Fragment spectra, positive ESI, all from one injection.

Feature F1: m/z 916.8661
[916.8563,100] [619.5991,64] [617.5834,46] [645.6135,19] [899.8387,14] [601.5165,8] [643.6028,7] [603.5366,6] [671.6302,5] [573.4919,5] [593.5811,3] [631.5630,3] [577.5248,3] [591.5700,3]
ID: Losses from the precursor: NH3 to 899.8387. No confident formula. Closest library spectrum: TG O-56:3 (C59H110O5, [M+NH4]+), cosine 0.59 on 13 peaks; too weak to name it. RT = 675 s

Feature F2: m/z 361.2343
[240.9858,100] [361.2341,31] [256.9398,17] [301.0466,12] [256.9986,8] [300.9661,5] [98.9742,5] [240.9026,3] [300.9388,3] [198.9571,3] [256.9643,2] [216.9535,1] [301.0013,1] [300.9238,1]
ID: Ion formula probably C20H34NaO4+. Another ion of the same compound would help confirm this. Some main peaks are unassigned, so the spectrum may be mixed. RT = 1087 s

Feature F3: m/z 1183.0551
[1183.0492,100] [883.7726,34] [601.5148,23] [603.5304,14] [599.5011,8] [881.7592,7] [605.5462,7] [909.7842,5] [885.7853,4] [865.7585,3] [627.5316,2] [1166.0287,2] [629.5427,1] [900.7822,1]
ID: C75H140NO8+; most likely C75H136O8 as [M+NH4]+. No structure assigned. RT = 683 s

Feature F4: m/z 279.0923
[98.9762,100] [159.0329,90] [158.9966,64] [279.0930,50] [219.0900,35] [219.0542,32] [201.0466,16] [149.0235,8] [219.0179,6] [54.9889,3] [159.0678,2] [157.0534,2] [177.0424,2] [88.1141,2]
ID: Reads as metal adduct ion. Confidence 0.62. RT = 1077 s

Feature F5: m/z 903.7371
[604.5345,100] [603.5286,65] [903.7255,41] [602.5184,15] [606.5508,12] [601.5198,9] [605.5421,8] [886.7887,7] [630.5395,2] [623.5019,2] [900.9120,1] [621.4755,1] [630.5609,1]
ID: Ion formula probably C57H100NaO6+. Another ion of the same compound would help confirm this. RT = 684 s

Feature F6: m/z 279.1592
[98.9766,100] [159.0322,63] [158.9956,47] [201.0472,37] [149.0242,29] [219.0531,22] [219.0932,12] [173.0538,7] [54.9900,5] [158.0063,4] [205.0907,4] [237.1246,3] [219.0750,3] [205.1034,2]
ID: Probably not a sample metabolite as such: calcium adduct ion, CaC10H27N2O4+. Confidence 0.73. RT = 674 s

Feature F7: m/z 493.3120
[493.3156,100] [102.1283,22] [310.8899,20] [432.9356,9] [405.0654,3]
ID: Ion formula probably C26H46NaO7+. Another ion of the same compound would help confirm this. RT = 1067 s

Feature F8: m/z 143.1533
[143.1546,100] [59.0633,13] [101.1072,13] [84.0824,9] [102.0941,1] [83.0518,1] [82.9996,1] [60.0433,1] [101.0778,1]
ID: Ion formula probably C8H19N2+. A better scan would help confirm this. RT = 1078 s

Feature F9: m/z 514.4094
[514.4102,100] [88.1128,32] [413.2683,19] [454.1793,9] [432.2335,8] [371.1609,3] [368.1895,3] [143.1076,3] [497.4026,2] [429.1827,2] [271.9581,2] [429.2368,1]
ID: Fragments with one fitting formula: 143.1076 C8H15O2+, 88.1128 C5H14N+. No confident formula. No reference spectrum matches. RT = 842 s

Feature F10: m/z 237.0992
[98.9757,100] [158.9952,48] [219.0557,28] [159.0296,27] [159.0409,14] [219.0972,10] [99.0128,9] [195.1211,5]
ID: Probably not a sample metabolite as such: calcium adduct ion, CaC9H20NO2Na+. Confidence 0.69. RT = 1091 s

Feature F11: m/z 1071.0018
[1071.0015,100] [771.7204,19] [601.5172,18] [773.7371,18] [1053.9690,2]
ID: C69H132NO6+; most likely C69H128O6 as [M+NH4]+. No structure assigned. Confidence 0.90. RT = 739 s.
Peak formulas, by exact mass: m/z 601.5172 C39H69O4+; m/z 771.7204 C51H95O4+; m/z 773.7371 C51H97O4+; m/z 1071.0015 precursor

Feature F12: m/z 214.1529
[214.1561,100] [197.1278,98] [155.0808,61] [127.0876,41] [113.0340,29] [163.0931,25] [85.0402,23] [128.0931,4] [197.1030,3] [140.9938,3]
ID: Ion formula probably C10H20N3O2+. Confidence 0.74. RT = 1096 s.
Peak formulas, by exact mass: m/z 85.0402 C3H5N2O+ loss of C7H15NO; m/z 113.0340 C4H5N2O2+ loss of C6H15N; m/z 155.0808 C7H11N2O2+ loss of C3H9N; m/z 197.1278 C10H17N2O2+ loss of NH3; m/z 214.1561 precursor

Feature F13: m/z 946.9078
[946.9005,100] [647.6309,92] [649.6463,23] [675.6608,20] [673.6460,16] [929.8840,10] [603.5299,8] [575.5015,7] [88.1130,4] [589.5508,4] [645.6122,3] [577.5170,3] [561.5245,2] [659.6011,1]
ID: Losses from the precursor: NH3 to 929.8840. No confident formula. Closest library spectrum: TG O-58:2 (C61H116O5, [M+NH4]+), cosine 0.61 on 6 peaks; too weak to name it. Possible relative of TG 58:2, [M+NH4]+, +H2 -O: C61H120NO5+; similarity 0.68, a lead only. RT = 705 s

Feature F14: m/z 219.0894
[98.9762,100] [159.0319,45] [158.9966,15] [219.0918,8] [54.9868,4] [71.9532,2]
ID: Reads as metal adduct ion. Confidence 0.71. RT = 1079 s

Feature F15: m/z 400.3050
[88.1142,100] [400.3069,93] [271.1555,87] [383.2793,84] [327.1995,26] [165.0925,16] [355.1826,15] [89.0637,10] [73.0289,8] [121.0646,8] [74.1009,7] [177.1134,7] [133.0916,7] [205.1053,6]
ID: Ion formula probably C22H42NO5+. This spectrum alone may not be enough to confirm it. Confidence 0.71. RT = 1072 s.
Peak formulas, by exact mass: m/z 73.0289 C3H5O2+; m/z 121.0646 C8H9O+; m/z 271.1555 C14H23O5+ loss of C8H19N; m/z 383.2793 C22H39O5+ loss of NH3; m/z 400.3069 precursor
Candidates for C22H38O5 [M+NH4]+, with the chance of each: Triton X-45(n=4), CC(C)(C)CC(C)(C)c1ccc(OCCOCCOCCOCCO)cc1 26%; not listed 74%

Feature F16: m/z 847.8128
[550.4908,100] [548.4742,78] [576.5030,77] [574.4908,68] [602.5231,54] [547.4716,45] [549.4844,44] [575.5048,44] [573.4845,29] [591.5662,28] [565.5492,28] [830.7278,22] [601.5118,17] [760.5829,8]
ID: Ion formula probably C55H107O5+. Another ion of the same compound would help confirm this. RT = 671 s

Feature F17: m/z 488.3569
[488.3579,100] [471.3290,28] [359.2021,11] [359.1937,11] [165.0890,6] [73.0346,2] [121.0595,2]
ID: Ion formula probably C26H50NO7+. RT = 1088 s

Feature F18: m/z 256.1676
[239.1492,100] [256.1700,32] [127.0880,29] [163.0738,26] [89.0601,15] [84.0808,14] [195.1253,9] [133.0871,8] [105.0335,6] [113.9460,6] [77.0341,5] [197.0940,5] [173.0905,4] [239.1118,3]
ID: Ion formula probably C17H22NO+. This spectrum alone may not be enough to confirm it. Some main peaks are unassigned, so the spectrum may be mixed. RT = 1086 s

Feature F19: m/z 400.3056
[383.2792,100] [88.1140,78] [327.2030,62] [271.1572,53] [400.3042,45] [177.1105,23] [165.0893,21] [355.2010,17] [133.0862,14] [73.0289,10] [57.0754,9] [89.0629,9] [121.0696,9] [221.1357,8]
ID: Losses from the precursor: NH3 to 383.2792. Fragments with one fitting formula: 133.0862 C6H13O3+, 73.0289 C3H5O2+. No confident formula. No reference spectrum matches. RT = 686 s

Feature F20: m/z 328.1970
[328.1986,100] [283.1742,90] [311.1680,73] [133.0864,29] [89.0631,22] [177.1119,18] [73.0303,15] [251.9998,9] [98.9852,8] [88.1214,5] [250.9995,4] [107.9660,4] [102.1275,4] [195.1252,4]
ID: Tentatively O=COCCOCCOCCOCCOCCOCCO or a related isomer (C13H26O8, [M+NH4]+). Confidence 0.52. RT = 699 s.
Peak formulas, by exact mass: m/z 133.0864 C6H13O3+ loss of C7H17NO5; m/z 177.1119 C8H17O4+ loss of C5H13NO4; m/z 283.1742 C12H27O7+ loss of CH3NO; m/z 311.1680 C13H27O8+ loss of NH3; m/z 328.1986 precursor
Candidates for C13H26O8 [M+NH4]+, with the chance of each: O=COCCOCCOCCOCCOCCOCCO 40%; not listed 60%

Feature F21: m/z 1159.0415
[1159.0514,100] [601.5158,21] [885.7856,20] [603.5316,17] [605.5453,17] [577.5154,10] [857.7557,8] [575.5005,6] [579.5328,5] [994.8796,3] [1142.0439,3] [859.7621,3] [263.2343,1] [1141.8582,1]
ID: The ion is C73H138NO8+. The selected precursor is its M+2 isotope peak. RT = 693 s

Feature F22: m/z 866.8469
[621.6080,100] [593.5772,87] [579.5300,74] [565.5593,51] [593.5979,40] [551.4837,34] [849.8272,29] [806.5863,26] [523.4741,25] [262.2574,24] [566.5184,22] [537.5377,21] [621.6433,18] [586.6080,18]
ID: Ion formula probably C55H112NO5+. RT = 687 s

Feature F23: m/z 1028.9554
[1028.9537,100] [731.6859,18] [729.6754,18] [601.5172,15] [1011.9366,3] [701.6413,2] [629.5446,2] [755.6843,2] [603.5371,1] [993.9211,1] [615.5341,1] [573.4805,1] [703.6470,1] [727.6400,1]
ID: The ion is C66H126NO6+. Confidence 0.99. RT = 706 s.
Peak formulas, by exact mass: m/z 601.5172 C39H69O4+; m/z 603.5371 C39H71O4+; m/z 615.5341 C40H71O4+; m/z 701.6413 C46H85O4+; m/z 729.6754 C48H89O4+; m/z 993.9211 C66H121O5+ loss of H2O + NH3; m/z 1011.9366 C66H123O6+ loss of NH3; m/z 1028.9537 precursor

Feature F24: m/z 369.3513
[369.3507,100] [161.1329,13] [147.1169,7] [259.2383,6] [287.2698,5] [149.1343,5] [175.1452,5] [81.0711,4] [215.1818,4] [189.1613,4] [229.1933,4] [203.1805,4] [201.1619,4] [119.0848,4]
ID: The ion is C27H45+. RT = 660 s

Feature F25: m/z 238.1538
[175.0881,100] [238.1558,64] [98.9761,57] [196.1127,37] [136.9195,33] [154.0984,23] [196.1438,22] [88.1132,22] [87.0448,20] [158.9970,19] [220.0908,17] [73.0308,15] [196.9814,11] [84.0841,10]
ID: Losses from the precursor: C2H2O to 196.1438. Fragments with one fitting formula: 87.0448 C4H7O2+. No confident formula. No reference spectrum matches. RT = 1082 s

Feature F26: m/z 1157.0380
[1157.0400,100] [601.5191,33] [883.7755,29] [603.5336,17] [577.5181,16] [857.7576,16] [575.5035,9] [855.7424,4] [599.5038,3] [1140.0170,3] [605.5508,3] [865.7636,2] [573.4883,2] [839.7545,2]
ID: C73H138NO8+; most likely C73H134O8 as [M+NH4]+. No structure assigned. RT = 680 s

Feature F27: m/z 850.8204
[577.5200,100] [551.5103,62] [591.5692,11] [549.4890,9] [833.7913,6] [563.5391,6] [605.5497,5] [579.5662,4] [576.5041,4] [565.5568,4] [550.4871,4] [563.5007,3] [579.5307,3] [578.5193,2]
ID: Ion formula probably C54H108NO5+. Some main peaks are unassigned, so the spectrum may be mixed. RT = 661 s

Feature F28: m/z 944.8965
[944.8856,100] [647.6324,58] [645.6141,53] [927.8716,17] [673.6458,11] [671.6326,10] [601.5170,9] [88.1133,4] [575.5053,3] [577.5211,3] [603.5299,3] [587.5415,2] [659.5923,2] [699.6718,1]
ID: Ion formula probably C61H118NO5+. RT = 689 s.
Peak formulas, by exact mass: m/z 575.5053 C37H67O4+; m/z 577.5211 C37H69O4+; m/z 645.6141 C43H81O3+; m/z 647.6324 C43H83O3+; m/z 671.6326 C45H83O3+; m/z 673.6458 C45H85O3+; m/z 927.8716 C61H115O5+ loss of NH3

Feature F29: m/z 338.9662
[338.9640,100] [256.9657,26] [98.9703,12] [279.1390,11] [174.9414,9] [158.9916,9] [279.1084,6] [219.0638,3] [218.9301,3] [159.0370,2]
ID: Reads as inorganic or metal-containing ion. A better scan would help confirm this. Confidence 0.74. RT = 1092 s

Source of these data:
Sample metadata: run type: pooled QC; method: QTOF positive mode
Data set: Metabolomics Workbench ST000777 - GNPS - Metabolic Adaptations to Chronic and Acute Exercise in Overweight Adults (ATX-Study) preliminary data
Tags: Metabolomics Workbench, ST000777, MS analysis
